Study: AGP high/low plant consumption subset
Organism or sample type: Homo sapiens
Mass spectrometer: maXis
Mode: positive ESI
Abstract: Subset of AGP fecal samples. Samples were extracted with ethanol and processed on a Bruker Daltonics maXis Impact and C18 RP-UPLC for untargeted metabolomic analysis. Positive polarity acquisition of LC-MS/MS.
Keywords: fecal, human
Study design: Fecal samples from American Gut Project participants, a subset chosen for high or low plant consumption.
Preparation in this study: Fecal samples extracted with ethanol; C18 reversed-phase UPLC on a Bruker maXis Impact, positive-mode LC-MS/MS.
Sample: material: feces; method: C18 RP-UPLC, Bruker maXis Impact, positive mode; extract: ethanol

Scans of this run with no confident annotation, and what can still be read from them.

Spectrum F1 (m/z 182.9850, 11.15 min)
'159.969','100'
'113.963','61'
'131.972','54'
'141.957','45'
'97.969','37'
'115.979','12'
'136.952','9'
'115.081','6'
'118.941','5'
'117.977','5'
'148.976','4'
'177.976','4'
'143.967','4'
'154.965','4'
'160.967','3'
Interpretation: Reads as inorganic or metal-containing ion.

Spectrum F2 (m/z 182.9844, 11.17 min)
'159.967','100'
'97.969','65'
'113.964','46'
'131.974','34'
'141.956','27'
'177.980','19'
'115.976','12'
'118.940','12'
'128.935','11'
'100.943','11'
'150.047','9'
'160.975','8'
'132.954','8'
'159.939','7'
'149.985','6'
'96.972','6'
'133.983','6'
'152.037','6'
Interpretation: Reads as inorganic or metal-containing ion.

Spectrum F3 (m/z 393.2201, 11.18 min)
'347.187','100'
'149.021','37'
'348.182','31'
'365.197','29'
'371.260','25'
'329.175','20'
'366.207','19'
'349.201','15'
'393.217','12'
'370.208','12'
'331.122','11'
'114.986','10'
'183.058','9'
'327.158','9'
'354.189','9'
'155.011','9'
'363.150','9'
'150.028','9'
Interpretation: Losses from the precursor: HCN to 366.207.

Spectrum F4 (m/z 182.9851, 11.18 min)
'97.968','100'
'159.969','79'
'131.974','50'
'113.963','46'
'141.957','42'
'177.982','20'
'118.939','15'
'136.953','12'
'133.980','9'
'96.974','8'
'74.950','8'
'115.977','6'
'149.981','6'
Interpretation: Reads as inorganic or metal-containing ion.

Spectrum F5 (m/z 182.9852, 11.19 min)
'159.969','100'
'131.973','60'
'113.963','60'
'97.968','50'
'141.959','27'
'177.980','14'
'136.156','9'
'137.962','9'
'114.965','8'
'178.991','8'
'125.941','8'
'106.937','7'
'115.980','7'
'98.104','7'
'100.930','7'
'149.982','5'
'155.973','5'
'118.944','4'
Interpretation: Reads as inorganic or metal-containing ion.

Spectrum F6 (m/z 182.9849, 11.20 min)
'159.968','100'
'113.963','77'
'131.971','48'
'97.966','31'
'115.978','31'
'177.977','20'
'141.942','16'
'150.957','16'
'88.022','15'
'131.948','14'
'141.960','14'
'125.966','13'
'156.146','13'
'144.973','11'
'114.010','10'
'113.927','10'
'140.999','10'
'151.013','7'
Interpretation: Reads as inorganic or metal-containing ion.

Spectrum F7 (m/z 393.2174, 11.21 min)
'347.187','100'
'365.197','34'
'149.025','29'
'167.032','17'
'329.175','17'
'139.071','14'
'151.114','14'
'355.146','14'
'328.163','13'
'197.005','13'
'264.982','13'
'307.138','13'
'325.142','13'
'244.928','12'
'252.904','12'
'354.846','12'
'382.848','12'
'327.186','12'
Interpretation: Best ion formula, uncertain: C24H29N2O3+.

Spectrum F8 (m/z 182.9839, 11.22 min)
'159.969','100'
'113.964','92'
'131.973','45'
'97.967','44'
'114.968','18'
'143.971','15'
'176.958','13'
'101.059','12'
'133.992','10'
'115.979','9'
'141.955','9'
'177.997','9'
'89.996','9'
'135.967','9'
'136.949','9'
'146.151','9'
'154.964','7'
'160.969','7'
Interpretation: Reads as inorganic or metal-containing ion.

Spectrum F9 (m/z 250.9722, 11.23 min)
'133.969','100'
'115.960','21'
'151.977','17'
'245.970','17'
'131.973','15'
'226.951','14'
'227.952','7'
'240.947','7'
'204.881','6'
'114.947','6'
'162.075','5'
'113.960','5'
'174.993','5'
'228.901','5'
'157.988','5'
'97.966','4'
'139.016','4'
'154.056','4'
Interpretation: Reads as inorganic or metal-containing ion.

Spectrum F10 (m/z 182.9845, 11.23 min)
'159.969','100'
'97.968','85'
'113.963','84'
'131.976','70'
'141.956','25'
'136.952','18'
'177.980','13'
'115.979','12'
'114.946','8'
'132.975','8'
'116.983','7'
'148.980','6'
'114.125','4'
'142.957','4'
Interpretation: Reads as inorganic or metal-containing ion.

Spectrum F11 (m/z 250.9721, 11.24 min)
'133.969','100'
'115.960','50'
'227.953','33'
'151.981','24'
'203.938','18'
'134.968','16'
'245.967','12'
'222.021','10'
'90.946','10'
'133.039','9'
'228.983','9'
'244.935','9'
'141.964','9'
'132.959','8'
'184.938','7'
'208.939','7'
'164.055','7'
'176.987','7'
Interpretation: Reads as inorganic or metal-containing ion.

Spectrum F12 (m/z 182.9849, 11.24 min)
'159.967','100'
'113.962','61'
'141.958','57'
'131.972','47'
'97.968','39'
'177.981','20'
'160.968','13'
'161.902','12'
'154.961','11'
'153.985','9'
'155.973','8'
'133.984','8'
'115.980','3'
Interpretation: Reads as inorganic or metal-containing ion.

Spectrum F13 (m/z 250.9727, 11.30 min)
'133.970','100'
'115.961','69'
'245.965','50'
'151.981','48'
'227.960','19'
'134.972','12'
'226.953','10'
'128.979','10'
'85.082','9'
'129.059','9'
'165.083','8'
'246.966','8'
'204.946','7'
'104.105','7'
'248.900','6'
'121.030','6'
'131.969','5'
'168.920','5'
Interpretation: Reads as inorganic or metal-containing ion.

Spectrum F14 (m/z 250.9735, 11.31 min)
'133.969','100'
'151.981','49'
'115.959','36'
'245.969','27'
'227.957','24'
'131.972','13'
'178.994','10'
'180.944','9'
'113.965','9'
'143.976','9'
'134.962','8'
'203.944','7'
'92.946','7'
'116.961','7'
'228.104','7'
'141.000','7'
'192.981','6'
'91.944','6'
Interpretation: Reads as inorganic or metal-containing ion.

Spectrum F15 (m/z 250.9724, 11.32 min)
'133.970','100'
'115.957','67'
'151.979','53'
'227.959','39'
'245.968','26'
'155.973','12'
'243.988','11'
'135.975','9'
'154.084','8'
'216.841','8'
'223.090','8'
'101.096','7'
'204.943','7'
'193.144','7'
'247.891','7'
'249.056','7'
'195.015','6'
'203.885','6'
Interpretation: Reads as inorganic or metal-containing ion.

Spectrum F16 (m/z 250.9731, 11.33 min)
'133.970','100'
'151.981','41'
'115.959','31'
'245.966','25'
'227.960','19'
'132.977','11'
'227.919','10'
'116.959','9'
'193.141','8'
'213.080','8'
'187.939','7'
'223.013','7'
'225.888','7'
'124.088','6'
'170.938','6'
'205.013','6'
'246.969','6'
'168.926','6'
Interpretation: Reads as inorganic or metal-containing ion.

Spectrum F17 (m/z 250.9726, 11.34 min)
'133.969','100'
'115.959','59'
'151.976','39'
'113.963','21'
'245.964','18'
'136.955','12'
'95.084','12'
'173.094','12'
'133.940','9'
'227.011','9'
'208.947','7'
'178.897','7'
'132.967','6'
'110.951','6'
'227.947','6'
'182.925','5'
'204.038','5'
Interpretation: Reads as inorganic or metal-containing ion.

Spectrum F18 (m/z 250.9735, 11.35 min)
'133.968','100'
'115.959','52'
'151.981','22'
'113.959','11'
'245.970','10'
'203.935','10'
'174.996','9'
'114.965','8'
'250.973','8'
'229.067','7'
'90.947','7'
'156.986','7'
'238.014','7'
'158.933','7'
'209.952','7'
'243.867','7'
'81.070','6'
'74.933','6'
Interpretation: Reads as inorganic or metal-containing ion.

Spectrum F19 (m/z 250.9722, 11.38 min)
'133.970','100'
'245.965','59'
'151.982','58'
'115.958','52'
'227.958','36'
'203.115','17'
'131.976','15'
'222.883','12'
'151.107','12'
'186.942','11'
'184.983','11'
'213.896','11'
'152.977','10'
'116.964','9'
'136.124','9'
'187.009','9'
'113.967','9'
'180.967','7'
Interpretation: Reads as inorganic or metal-containing ion.

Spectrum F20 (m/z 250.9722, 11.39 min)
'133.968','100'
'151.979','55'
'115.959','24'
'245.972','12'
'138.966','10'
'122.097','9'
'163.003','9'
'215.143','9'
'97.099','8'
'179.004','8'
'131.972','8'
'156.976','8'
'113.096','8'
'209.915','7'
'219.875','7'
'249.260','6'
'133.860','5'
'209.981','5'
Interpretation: Reads as inorganic or metal-containing ion.

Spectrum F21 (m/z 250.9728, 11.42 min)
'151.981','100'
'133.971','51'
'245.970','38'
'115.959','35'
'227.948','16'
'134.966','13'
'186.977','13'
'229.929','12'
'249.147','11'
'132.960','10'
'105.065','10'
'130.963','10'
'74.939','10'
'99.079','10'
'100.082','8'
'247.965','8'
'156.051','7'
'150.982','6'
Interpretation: Reads as inorganic or metal-containing ion.

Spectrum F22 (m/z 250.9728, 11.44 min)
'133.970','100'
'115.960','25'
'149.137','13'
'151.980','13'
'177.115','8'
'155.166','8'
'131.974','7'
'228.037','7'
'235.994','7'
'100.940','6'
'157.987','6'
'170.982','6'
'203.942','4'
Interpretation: Reads as inorganic or metal-containing ion.

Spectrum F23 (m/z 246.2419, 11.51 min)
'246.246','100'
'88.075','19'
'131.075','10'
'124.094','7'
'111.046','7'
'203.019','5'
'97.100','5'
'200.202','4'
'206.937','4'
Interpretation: Low-mass fragments fit 88.075 C4H10NO+.

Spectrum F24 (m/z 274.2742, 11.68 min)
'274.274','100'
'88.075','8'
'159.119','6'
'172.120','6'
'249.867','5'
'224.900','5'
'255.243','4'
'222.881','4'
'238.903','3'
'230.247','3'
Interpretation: The ion is C16H36NO2+.

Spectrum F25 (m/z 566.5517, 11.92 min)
'264.269','100' C18H34N+
'548.541','23'
'282.281','18'
'549.549','12'
'265.271','11'
'530.532','9'
'252.274','8'
'283.256','8'
'518.539','5'
'79.052','4'
'563.524','4'
'563.372','4'
'208.061','3'
'165.089','3'
Interpretation: Likely formula C36H71NO3 ([M+H]+, ion C36H72NO3+). A better scan would help confirm this.
